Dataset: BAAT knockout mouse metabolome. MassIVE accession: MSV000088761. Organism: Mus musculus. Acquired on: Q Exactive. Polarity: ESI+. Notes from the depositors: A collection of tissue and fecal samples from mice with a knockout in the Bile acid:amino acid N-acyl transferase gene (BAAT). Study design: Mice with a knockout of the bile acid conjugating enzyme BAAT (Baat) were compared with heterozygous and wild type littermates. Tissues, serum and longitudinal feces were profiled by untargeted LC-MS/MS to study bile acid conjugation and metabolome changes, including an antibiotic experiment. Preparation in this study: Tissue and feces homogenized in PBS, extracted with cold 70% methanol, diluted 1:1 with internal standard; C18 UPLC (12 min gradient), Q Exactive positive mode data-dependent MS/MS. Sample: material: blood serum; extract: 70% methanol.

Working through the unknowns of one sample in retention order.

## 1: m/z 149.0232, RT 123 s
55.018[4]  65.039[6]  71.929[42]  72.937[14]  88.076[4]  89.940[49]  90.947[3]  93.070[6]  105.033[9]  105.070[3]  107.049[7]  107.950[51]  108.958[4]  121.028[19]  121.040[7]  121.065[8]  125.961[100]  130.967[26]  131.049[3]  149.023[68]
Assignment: Likely inorganic or metal-containing ion.

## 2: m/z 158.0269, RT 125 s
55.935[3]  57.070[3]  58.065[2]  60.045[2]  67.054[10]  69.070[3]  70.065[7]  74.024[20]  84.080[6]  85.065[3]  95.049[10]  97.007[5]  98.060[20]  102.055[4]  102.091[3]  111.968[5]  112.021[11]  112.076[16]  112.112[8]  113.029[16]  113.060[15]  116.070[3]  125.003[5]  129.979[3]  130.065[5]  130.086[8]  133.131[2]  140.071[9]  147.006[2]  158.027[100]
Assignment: Ion formula probably C6H8NO2S+.

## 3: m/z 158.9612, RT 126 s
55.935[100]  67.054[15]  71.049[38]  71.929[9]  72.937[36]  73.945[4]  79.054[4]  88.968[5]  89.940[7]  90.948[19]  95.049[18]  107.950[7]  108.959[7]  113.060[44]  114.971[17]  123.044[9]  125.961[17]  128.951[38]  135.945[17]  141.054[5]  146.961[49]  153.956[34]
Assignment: Likely inorganic or metal-containing ion.
